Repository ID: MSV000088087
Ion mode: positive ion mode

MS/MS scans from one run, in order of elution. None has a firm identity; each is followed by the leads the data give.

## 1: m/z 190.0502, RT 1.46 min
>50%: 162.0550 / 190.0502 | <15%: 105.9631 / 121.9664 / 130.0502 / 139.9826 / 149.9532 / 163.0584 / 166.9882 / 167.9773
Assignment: Likely Kynurenic acid, O=C(O)c1cc(=O)c2ccccc2[nH]1 (C10H7NO3, [M+H]+). Likely class: Quinolines and derivatives.
Possible structures for C10H7NO3 [M+H]+ (probability): Kynurenic acid, O=C(O)c1cc(=O)c2ccccc2[nH]1 (0.74); something else (0.26)
Peaks: 190.0502 C10H8NO3+ (precursor); 162.0550 C9H8NO2+

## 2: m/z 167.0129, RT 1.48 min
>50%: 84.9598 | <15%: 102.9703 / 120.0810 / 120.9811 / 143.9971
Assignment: Likely inorganic or metal-containing ion.

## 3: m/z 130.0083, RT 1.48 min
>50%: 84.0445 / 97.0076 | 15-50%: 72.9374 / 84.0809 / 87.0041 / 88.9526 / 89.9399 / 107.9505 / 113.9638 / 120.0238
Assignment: No annotation.

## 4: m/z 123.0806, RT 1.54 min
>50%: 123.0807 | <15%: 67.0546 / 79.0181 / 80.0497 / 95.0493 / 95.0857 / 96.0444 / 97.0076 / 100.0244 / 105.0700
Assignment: Best ion formula, uncertain: C8H11O+.

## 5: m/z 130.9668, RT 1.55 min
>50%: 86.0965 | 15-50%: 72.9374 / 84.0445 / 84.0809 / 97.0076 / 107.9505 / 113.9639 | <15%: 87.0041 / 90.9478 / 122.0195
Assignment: Probably not a sample metabolite as such: iron adduct ion, FeC2H5NO2+.

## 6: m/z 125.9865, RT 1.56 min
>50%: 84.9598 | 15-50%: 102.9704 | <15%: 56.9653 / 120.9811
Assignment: Probably not a sample metabolite as such: calcium adduct ion, CaC3H4NO2+.

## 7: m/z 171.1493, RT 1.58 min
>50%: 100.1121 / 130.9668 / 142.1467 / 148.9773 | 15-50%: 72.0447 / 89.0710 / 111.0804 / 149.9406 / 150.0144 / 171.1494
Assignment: Likely formula C9H18N2O ([M+H]+, ion C9H19N2O+).
Peaks: 171.1494 C9H19N2O+ (precursor); 111.0804 C7H11O+; 100.1121 C6H14N+; 89.0710 C3H9N2O+; 72.0447 C3H6NO+

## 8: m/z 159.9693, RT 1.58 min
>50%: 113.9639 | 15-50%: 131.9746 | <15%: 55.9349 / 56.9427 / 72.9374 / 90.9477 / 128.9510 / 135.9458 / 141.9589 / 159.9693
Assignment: Likely inorganic or metal-containing ion.

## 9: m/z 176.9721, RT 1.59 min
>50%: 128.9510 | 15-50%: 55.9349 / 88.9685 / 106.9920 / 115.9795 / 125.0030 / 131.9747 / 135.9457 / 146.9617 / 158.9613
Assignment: Likely inorganic or metal-containing ion.

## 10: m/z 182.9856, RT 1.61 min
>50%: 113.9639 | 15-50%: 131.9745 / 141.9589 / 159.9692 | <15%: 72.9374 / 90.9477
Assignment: Likely inorganic or metal-containing ion.

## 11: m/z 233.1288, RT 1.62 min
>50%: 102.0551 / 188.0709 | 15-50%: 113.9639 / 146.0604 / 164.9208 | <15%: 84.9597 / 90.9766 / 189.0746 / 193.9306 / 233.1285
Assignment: Likely formula C13H16N2O2 ([M+H]+, ion C13H17N2O2+). A better scan would help confirm this.
Possible structures for C13H16N2O2 [M+H]+ (probability): 2-(dimethylamino)-3-(1H-indol-3-yl)propanoic acid, CN(C)C(Cc1c[nH]c2ccccc12)C(=O)O (0.26); something else (0.74)
Peaks: 233.1285 C13H17N2O2+ (precursor); 188.0709 C11H10NO2+; 146.0604 C9H8NO+; 102.0551 C4H8NO2+

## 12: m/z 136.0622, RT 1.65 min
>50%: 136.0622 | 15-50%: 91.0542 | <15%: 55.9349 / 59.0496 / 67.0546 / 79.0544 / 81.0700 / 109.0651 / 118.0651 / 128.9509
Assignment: Best ion formula, uncertain: C5H6N5+.

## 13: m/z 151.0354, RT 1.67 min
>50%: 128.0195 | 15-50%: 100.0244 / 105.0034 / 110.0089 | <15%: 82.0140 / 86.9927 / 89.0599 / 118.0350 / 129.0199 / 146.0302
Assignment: Probably not a sample metabolite as such: magnesium adduct ion, MgC5H7N2O2+.

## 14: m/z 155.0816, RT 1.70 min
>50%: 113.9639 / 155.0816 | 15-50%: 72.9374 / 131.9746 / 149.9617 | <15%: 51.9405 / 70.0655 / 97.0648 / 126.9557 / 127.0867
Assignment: Likely formula C7H10N2O2 ([M+H]+, ion C7H11N2O2+). Much of the strong signal is not assigned to this ion.

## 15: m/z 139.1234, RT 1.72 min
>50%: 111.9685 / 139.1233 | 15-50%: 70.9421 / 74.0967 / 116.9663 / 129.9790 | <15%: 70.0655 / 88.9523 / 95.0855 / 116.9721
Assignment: Best ion formula, uncertain: C8H15N2+. The call may need more than this one scan. Much of the strong signal is not assigned to this ion.

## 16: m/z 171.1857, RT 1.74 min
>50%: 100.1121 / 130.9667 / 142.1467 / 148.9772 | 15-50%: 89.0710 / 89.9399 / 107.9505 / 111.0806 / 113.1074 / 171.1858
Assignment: Best ion formula, uncertain: C10H23N2+. A better scan would help confirm this. Much of the strong signal is not assigned to this ion.

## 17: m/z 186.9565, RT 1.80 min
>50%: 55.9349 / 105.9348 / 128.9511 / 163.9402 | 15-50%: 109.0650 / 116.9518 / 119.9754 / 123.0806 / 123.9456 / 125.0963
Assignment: Likely inorganic or metal-containing ion.

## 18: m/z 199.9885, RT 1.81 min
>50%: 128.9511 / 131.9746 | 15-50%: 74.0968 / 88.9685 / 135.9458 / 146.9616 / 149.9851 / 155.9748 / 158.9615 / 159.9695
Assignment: Likely inorganic or metal-containing ion.

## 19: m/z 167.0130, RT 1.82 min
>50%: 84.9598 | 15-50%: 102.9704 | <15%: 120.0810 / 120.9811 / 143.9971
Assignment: Likely inorganic or metal-containing ion.

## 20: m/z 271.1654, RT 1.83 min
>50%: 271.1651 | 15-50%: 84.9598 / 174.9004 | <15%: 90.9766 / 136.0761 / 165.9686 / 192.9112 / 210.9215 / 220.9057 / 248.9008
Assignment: Likely inorganic or metal-containing ion.

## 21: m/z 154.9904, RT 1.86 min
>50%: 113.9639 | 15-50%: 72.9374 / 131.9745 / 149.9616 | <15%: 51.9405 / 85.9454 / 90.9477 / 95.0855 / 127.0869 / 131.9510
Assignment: Likely inorganic or metal-containing ion.

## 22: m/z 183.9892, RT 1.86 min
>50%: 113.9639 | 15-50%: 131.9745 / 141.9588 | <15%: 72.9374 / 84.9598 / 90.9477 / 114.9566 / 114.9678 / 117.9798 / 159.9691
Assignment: Likely inorganic or metal-containing ion.

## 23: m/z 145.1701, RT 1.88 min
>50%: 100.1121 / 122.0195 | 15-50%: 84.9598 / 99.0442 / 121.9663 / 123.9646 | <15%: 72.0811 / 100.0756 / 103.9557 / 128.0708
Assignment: Likely formula C8H20N2 ([M+H]+, ion C8H21N2+). Much of the strong signal is not assigned to this ion.

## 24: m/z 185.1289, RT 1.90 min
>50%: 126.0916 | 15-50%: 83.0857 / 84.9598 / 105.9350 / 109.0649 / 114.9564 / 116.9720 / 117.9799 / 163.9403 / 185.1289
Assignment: Composition C9H17N2O2+; not identified further. A better scan would help confirm this. Much of the strong signal is not assigned to this ion.

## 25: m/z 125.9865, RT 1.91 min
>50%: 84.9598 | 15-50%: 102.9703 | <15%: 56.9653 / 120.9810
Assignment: Probably not a sample metabolite as such: calcium adduct ion, CaC3H4NO2+.

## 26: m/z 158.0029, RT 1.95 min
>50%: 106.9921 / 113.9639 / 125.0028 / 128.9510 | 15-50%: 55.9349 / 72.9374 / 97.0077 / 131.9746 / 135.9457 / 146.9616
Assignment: Probably not a sample metabolite as such: iron adduct ion, FeC5H10O2+. A better scan would help confirm this.

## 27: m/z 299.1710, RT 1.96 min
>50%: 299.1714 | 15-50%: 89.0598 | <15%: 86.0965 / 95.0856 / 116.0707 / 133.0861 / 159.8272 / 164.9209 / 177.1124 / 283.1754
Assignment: Formula candidates: C13H23N4O4+ (62% of fragment height). Small ions: 133.0861 C6H13O3+, 116.0707 C5H10NO2+, 95.0856 C7H11+, 89.0598 C4H9O2+, 86.0965 C5H12N+. Often a marker: 133.0861 (polyethylene glycol unit), 89.0598 (polyethylene glycol unit), 86.0965 (leucine or isoleucine immonium); isomers are possible.

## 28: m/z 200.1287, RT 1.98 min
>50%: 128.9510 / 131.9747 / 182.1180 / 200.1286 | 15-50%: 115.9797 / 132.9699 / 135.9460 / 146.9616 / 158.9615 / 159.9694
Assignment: Best ion formula, uncertain: C10H18NO3+. Much of the strong signal is not assigned to this ion.

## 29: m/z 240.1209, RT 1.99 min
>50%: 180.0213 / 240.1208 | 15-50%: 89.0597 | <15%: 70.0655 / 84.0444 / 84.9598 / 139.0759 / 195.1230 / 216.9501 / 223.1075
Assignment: Composition C10H19NNaO4+; not identified further. This ion alone may not settle the call.

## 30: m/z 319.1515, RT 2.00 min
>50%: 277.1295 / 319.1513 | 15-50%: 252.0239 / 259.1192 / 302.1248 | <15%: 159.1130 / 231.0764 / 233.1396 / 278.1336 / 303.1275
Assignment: Best ion formula, uncertain: C14H19N6O3+.
Peaks: 319.1513 C14H19N6O3+ (precursor); 302.1248 C14H16N5O3+; 277.1295 C13H17N4O3+; 259.1192 C13H15N4O2+; 233.1396 C12H17N4O+; 231.0764 C12H11N2O3+; 159.1130 C7H15N2O2+
